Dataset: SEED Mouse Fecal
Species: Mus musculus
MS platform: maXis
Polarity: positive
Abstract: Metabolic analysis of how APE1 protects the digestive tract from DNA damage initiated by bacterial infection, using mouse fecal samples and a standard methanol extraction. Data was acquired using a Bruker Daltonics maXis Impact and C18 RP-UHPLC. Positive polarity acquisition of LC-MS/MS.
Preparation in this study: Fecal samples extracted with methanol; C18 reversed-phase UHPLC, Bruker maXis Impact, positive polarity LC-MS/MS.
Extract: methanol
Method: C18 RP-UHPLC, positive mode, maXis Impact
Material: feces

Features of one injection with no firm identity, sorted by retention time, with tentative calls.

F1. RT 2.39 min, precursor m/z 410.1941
72.082 : 17.4 = C4H10N+ | 84.045 : 9.2 = C4H6NO+ | 102.055 : 26.1 = C4H8NO2+ | 110.072 : 5.8 | 120.079 : 7.5
129.101 : 6.2 = C6H13N2O+ | 130.085 : 5.3 = C6H12NO2+ | 136.075 : 40.1 = C8H10NO+ | 147.112 : 5.3 = C6H15N2O2+ | 153.066 : 8.7 = C7H9N2O2+
162.056 : 100.0 = C9H8NO2+ | 165.053 : 18.7 = C7H7N3O2+• | 166.088 : 6.0 | 170.093 : 5.3 = C7H12N3O2+ | 173.128 : 8.7 = C8H17N2O2+
182.081 : 53.1 = C9H12NO3+ | 183.083 : 5.0 | 183.115 : 7.5 | 190.050 : 10.6 = C10H8NO3+ | 199.072 : 7.3 = C8H11N2O4+
201.122 : 65.8 = C9H17N2O3+ | 202.127 : 6.8 | 208.062 : 20.3 | 217.083 : 5.1 = C8H13N2O5+ | 229.118 : 15.6 = C10H17N2O4+
247.108 : 31.9 = C13H15N2O3+ | 248.117 : 4.9 = C16H14N3+ | 293.113 : 31.2 = C14H17N2O5+
What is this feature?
Tentatively Glu-Val-Tyr, CC(C)C(NC(=O)C(N)CCC(=O)O)C(=O)NC(Cc1ccc(O)cc1)C(=O)O or a related isomer (C19H27N3O7, [M+H]+). (p = 0.52).
Candidates for C19H27N3O7 [M+H]+, with the chance of each: Glu-Val-Tyr, CC(C)C(NC(=O)C(N)CCC(=O)O)C(=O)NC(Cc1ccc(O)cc1)C(=O)O, p=0.08 | Val-Glu-Tyr, CC(C)C(N)C(=O)NC(CCC(=O)O)C(=O)NC(Cc1ccc(O)cc1)C(=O)O, p=0.05 | other, p=0.87

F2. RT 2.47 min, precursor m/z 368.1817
84.045 : 33.1 = C4H6NO+ | 84.081 : 20.3 = C5H10N+ | 86.096 : 13.2 = C5H12N+ | 102.055 : 56.7 = C4H8NO2+ | 110.072 : 42.2 = C5H8N3+
112.076 : 9.8 | 120.080 : 100.0 = C8H10N+ | 121.085 : 15.0 | 122.071 : 14.3 = C6H8N3+ | 129.102 : 15.5 = C6H13N2O+
130.087 : 81.5 = C6H12NO2+ | 136.075 : 60.7 = C8H10NO+ | 146.059 : 10.8 = C9H8NO+ | 147.110 : 17.6 | 155.081 : 28.3 = C7H11N2O2+
157.096 : 16.7 | 158.097 : 10.4 = C11H12N+ | 159.079 : 10.2 = C9H9N3+• | 166.061 : 17.3 = C7H8N3O2+ | 166.087 : 75.2 = C9H12NO2+
173.093 : 53.9 = C7H13N2O3+ | 175.111 : 13.2 = C12H15O+ | 187.108 : 11.5 = C8H15N2O3+ | 202.084 : 9.7 | 203.106 : 11.7 = C13H15O2+
231.113 : 17.3 = C13H15N2O2+ | 237.126 : 10.4 = C15H15N3+• | 277.118 : 13.5 = C14H17N2O4+
What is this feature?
Ion formula probably C17H26N3O6+. The call may need more than this one scan. (p = 0.64).
Candidates for C17H25N3O6 [M+H]+, with the chance of each: Ser-Tyr-Val, CC(C)C(NC(=O)C(Cc1ccc(O)cc1)NC(=O)C(N)CO)C(=O)O, p=0.25 | Tyr-Ser-Val, CC(C)C(NC(=O)C(CO)NC(=O)C(N)Cc1ccc(O)cc1)C(=O)O, p=0.16 | other, p=0.59

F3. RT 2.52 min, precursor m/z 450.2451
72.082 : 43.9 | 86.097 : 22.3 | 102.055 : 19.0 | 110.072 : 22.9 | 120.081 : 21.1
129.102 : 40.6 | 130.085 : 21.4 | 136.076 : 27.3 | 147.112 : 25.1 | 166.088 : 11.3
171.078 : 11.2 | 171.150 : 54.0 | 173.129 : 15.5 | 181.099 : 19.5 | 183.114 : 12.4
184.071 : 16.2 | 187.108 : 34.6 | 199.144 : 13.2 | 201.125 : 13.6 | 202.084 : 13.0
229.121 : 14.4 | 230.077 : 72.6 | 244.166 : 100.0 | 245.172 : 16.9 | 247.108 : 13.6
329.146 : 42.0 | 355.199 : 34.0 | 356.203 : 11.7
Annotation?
Small ions: 171.150 C9H19N2O+, 147.112 C6H15N2O2+, 136.076 C8H10NO+, 120.081 C8H10N+, 102.055 C4H8NO2+.

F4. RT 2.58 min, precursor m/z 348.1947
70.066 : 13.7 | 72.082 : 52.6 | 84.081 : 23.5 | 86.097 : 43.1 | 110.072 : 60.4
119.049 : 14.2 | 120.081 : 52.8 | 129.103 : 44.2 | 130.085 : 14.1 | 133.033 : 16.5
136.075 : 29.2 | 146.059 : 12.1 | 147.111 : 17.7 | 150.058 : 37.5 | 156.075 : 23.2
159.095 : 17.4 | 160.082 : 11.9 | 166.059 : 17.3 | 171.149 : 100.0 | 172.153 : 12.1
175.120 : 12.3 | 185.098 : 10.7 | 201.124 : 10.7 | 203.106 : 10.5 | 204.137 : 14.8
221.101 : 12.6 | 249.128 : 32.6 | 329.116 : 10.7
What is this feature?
Small ions: 171.149 C9H19N2O+, 120.081 C8H10N+, 84.081 C5H10N+, 70.066 C4H8N+.

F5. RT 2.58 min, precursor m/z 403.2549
70.066 : 10.1 | 72.082 : 9.0 | 84.081 : 13.7 = C5H10N+ | 86.096 : 25.3 = C5H12N+ | 91.056 : 8.7
102.055 : 8.8 = C4H8NO2+ | 110.071 : 14.1 = C5H8N3+ | 120.080 : 7.7 = C8H10N+ | 129.103 : 20.0 | 130.087 : 9.6 = C6H12NO2+
136.076 : 100.0 = C8H10NO+ | 137.080 : 7.9 | 143.119 : 25.2 | 147.045 : 8.0 | 147.079 : 7.8
147.113 : 12.4 = C6H15N2O2+ | 155.078 : 8.7 | 157.097 : 7.6 = C7H13N2O2+ | 157.133 : 22.8 = C8H17N2O+ | 165.056 : 10.7
182.082 : 11.8 | 185.127 : 17.7 | 187.109 : 7.4 | 193.097 : 25.9 = C10H13N2O2+ | 201.123 : 14.8 = C9H17N2O3+
226.118 : 9.8 = C10H16N3O3+ | 244.165 : 8.5 = C11H22N3O3+ | 271.114 : 8.7
Best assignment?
C18H35N4O6+; most likely C18H34N4O6 as [M+H]+. No structure assigned. Class: Polypeptides. A better scan would help confirm this. (p = 0.90)

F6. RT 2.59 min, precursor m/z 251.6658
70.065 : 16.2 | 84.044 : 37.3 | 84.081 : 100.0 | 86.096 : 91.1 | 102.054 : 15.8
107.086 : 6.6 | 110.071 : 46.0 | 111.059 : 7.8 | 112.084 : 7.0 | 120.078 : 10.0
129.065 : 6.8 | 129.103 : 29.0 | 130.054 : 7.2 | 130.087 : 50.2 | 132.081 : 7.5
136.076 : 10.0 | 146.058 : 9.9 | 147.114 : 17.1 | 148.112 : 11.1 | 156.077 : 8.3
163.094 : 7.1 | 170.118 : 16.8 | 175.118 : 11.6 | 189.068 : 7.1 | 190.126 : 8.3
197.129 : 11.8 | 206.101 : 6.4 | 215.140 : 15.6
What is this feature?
Unassigned.

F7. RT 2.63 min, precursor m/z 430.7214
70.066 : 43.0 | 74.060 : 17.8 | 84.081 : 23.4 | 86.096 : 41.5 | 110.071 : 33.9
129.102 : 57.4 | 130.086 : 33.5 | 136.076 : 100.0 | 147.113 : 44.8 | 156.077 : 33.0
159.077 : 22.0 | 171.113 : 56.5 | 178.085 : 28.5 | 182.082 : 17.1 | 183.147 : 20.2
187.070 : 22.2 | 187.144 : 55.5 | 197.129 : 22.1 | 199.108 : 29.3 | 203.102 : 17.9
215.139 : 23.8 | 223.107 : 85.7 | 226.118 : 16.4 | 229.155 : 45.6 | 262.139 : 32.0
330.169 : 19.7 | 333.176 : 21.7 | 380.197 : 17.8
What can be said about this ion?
Small ions: 159.077 C6H11N2O3+, 130.086 C6H12NO2+, 110.071 C5H8N3+, 86.096 C5H12N+, 84.081 C5H10N+, 74.060 C3H8NO+.

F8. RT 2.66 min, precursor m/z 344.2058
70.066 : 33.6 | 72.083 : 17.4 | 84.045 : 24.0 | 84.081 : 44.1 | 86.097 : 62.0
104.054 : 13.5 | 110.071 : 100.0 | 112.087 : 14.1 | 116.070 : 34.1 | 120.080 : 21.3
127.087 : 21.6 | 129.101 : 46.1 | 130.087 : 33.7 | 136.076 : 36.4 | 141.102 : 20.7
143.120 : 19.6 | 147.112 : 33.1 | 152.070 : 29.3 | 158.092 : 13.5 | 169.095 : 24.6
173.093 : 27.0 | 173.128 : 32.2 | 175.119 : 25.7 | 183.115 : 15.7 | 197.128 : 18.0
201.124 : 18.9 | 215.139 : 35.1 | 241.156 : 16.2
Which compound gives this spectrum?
Ion formula probably C17H30NO6+. This ion alone may not settle the call. Some main peaks are unassigned, so the spectrum may be mixed.
